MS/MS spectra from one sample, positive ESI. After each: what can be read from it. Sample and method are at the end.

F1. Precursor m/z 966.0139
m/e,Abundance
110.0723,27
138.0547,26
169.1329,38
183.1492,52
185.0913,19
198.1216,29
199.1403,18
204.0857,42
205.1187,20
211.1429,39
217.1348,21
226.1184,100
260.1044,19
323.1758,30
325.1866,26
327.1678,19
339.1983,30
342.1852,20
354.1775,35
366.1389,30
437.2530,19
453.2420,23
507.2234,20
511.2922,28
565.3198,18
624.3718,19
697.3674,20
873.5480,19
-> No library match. No formula scored well. Low-mass fragments fit 138.0547 C7H8NO2+. Retention time: 304 s.

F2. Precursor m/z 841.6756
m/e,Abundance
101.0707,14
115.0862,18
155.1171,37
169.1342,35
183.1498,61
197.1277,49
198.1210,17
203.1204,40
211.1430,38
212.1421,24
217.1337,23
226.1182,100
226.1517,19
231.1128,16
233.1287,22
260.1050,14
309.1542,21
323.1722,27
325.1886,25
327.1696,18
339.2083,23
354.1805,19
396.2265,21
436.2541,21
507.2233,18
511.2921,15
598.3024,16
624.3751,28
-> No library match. No formula scored well. Low-mass fragments fit 169.1342 C9H17N2O+, 115.0862 C5H11N2O+, 101.0707 C4H9N2O+. Retention time: 309 s.

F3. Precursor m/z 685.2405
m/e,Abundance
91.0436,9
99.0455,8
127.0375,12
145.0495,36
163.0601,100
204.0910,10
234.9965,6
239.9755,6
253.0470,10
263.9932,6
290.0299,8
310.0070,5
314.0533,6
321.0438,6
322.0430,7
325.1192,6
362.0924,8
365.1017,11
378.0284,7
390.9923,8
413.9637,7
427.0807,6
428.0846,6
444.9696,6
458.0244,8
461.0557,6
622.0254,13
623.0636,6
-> Best ion formula, uncertain: C24H45O22+. Estimated probability 0.54. Retention time: 51 s.
Fragment ions: 365.1017: C21H17O6+; 163.0601: C6H11O5+; 145.0495: C6H9O4+

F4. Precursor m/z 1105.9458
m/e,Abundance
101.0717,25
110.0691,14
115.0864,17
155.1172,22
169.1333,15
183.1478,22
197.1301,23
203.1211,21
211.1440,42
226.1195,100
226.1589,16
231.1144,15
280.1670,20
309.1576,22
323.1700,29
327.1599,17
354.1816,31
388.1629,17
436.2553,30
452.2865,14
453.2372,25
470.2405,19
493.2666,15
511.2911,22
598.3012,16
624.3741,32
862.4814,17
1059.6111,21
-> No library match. No formula scored well. Low-mass fragments fit 169.1333 C9H17N2O+, 115.0864 C5H11N2O+. Retention time: 307 s.

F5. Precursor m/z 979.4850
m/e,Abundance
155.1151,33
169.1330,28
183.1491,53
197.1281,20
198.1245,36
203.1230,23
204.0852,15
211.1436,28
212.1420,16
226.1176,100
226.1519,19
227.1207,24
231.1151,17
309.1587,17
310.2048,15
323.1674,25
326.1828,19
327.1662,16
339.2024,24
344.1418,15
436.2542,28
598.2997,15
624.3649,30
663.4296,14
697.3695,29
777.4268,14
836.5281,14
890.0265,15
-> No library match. No formula scored well. Retention time: 307 s.

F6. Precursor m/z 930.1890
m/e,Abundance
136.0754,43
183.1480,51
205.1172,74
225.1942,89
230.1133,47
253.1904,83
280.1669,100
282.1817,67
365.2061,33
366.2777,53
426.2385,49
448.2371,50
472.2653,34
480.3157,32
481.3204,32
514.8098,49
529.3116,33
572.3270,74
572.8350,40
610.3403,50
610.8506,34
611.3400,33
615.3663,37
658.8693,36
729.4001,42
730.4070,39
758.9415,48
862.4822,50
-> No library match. No formula scored well. Low-mass fragments fit 136.0754 C8H10NO+. Possible markers: 136.0754 (tyrosine immonium). Retention time: 261 s.

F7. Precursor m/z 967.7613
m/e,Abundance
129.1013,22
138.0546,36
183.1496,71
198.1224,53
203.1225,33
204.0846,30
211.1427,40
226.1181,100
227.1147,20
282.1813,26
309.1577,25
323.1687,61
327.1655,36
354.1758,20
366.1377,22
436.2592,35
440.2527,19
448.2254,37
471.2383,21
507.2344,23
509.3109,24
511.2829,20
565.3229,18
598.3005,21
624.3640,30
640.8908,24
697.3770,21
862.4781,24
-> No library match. No formula scored well. Low-mass fragments fit 138.0546 C7H8NO2+. Retention time: 303 s.

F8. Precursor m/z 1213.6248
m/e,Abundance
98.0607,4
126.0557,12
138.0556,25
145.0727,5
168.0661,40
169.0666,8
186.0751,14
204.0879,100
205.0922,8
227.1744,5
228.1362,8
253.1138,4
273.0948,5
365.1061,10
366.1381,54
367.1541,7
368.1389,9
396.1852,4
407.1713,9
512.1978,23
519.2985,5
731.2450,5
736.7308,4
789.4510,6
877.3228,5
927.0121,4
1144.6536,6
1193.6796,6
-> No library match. No formula scored well. Low-mass fragments fit 168.0661 C8H10NO3+, 138.0556 C7H8NO2+. Retention time: 223 s.

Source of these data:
Organism: Homo sapiens
Acquired on: maXis
Material: breast milk
Clinical group: healthy
Extract: methanol-water (4:1)
Method: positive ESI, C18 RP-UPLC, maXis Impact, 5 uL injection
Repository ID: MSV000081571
